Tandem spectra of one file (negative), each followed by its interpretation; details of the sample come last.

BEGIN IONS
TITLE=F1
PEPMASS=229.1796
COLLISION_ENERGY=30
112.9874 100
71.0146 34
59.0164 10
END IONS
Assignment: The ion is C13H25O3-. A better scan would help confirm this. Much of the strong signal is not assigned to this ion. It comes off at 200 s.

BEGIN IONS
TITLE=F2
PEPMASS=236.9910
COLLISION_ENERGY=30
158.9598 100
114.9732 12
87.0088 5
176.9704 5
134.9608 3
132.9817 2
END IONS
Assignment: Reads as inorganic or metal-containing ion. It comes off at 200 s.

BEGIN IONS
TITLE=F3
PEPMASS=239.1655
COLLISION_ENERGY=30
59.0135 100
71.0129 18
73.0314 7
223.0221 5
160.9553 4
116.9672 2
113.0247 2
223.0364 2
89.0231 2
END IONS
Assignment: Ion formula probably C14H23O3-. The spectrum may be mixed. It comes off at 201 s.
Peaks: 71.0129 C3H3O2-; 59.0135 C2H3O2-

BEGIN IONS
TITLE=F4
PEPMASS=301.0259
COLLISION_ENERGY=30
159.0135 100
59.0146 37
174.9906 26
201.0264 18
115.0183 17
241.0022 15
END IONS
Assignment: By mass alone: 59.0146 C2H3O2-. Ranked ion formulas (unconfirmed): C8H13O10S- (score 0.20, explains 100%). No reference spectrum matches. It comes off at 201 s.

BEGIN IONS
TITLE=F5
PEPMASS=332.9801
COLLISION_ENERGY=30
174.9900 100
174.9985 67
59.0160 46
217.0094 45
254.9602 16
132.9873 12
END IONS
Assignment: Ranked ion formulas (unconfirmed): C10H6FN2O8S- (score 0.51, explains 100%). The first would be C10H7FN2O8S as [M-H]-. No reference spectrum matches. It comes off at 201 s.

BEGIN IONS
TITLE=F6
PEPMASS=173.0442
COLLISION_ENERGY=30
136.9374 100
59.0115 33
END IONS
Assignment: Ion formula probably C7H9O5-. A better scan would help confirm this. Much of the strong signal is not assigned to this ion. The spectrum may be mixed. It comes off at 202 s.

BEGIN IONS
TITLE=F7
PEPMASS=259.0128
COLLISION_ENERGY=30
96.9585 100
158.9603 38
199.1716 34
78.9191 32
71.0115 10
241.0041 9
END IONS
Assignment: Reads as inorganic or metal-containing ion. It comes off at 202 s.

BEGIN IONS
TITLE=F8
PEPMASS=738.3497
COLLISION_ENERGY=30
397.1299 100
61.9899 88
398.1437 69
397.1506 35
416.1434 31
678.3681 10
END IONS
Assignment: Ranked ion formulas (unconfirmed): C33H56NO17- (score 0.50, explains 100%); C40H52NO12- (score 0.32, explains 100%). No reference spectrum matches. The spectrum may be mixed. It comes off at 203 s.

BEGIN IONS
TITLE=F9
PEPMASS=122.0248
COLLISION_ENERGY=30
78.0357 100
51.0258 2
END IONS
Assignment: Tentatively nicotinic acid, O=C(O)c1cccnc1 (C6H5NO2, [M-H]-). It comes off at 204 s.
Candidates for C6H5NO2 [M-H]-, with the chance of each: nicotinic acid, O=C(O)c1cccnc1 (52%); Isonicotinic acid, O=C(O)c1ccncc1 (16%); 5-cyanopent-2-ynoic acid, N#CCCC#CC(=O)O (5%); not listed (27%)
Peaks: 78.0357 C5H4N- (loss of CO2)

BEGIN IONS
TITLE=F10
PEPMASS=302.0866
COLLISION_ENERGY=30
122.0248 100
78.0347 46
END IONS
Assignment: Ion formula probably C12H16NO8-. It comes off at 204 s.
Candidates for C12H17NO8 [M-H]-, with the chance of each: O=C(OC(O)C(O)C(O)C(O)C(O)CO)c1cccnc1 (43%); not listed (57%)
Peaks: 122.0248 C6H4NO2-; 78.0347 C5H4N-

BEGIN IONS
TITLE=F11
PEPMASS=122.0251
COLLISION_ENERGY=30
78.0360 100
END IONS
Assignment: Tentatively nicotinic acid, O=C(O)c1cccnc1 (C6H5NO2, [M-H]-). It comes off at 205 s.
Candidates for C6H5NO2 [M-H]-, with the chance of each: nicotinic acid, O=C(O)c1cccnc1 (52%); Isonicotinic acid, O=C(O)c1ccncc1 (16%); 5-cyanopent-2-ynoic acid, N#CCCC#CC(=O)O (5%); not listed (27%)
Peaks: 78.0360 C5H4N- (loss of CO2)

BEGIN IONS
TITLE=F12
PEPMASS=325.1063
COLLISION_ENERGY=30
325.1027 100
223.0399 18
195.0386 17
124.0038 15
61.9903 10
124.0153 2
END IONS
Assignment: The ion is C11H21N2O7S-. Likely class: Carboxylic acids and derivatives. A better scan would help confirm this. It comes off at 205 s.
Peaks: 223.0399 C6H11N2O5S-

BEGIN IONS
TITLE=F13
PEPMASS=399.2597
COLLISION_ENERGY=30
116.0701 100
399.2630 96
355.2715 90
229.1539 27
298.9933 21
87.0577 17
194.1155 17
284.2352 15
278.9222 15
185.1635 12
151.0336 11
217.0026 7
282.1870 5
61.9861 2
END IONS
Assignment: Neutral losses: CO2 to 355.2715. By mass alone: 116.0701 C5H10NO2-, 87.0577 C3H7N2O-. Ranked ion formulas (unconfirmed): C19H35N4O5- (score 0.14, explains 77%). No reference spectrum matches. It comes off at 206 s.

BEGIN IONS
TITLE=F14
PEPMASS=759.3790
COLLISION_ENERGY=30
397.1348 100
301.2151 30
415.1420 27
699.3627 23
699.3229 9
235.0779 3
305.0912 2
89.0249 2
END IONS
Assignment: Neutral losses: C2H4O2 to 699.3627. Ranked ion formulas (unconfirmed): C37H59O16- (score 0.71, explains 93%). The first would be C37H60O16 as [M-H]-. Assuming C37H59O16-: fragments: 699.3627 C35H55O14-, 699.3229 C34H51O15-, 397.1348 C15H25O12-, 301.2151 C20H29O2-. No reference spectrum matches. It comes off at 206 s.

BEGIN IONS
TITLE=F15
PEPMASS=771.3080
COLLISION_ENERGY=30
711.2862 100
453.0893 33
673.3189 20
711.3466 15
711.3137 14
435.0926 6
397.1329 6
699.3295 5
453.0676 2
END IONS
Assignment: Ion formula probably C36H51O18-. Another ion of the same compound would help confirm this. It comes off at 206 s.
Peaks: 711.2862 C34H47O16- (loss of C2H4O2); 699.3295 C34H51O15- (loss of C2O3); 453.0893 C16H21O15-; 435.0926 C20H19O11-

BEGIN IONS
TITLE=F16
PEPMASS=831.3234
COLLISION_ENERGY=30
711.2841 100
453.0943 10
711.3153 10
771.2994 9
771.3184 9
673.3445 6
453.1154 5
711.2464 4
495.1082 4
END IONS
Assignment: Ion formula probably C38H55O20-. A better scan would help confirm this. It comes off at 206 s.
Peaks: 771.2994 C36H51O18- (loss of C2H4O2); 711.2841 C34H47O16-; 711.2464 C33H43O17-

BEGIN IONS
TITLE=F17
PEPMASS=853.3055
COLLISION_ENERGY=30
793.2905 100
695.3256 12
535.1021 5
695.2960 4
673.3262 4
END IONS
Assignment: Ion formula probably C38H54NaO20-. Another ion of the same compound would help confirm this. The spectrum may be mixed. It comes off at 206 s.

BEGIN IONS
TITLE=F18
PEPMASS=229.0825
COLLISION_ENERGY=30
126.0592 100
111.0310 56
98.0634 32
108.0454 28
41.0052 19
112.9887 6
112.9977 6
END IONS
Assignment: Ion formula probably C9H13N2O5-. A better scan would help confirm this. Much of the strong signal is not assigned to this ion. It comes off at 207 s.

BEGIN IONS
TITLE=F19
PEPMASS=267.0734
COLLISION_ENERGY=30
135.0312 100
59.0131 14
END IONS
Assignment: The ion is C10H11N4O5-. A better scan would help confirm this. It comes off at 208 s.
Peaks: 135.0312 C5H3N4O-; 59.0131 C2H3O2-

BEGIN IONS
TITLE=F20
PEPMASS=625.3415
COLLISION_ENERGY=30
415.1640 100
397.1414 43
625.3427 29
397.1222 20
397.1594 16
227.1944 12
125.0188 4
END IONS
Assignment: Ion formula probably C29H53O14-. A better scan would help confirm this. Much of the strong signal is not assigned to this ion. It comes off at 209 s.

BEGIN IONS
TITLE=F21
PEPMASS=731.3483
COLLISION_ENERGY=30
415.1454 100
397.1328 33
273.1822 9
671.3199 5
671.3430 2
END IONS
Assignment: Ion formula probably C35H55O16-. It comes off at 209 s.
Peaks: 671.3199 C33H51O14- (loss of C2H4O2); 415.1454 C15H27O13-

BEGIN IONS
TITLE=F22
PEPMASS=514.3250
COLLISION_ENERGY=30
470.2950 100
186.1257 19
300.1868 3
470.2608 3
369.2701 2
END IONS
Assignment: Ranked ion formulas (unconfirmed): C29H44N3O5- (score 0.09, explains 100%). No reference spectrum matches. It comes off at 209 s.

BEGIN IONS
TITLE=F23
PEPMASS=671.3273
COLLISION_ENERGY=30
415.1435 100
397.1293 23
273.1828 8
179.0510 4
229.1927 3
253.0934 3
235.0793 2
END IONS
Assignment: Ion formula probably C33H51O14-. It comes off at 209 s.
Peaks: 415.1435 C15H27O13-; 273.1828 C18H25O2-; 179.0510 C13H7O-

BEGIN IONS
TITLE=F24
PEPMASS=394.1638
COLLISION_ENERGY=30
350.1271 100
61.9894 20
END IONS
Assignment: The ion is C18H24N3O7-. A better scan would help confirm this. It comes off at 210 s.
Peaks: 350.1271 C17H20NO7- (loss of CH4N2)

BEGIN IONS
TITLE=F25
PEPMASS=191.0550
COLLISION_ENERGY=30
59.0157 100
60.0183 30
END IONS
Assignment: The ion is C7H11O6-. A better scan would help confirm this. Much of the strong signal is not assigned to this ion. It comes off at 211 s.

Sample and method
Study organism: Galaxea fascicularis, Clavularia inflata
Mass spectrometer: ABI Sciex 6600 TripleTOF
Material: whole coral holobiont
Method: HILIC, negative mode
Time: 72 h
Treatment: heat stress (33 °C)
Sample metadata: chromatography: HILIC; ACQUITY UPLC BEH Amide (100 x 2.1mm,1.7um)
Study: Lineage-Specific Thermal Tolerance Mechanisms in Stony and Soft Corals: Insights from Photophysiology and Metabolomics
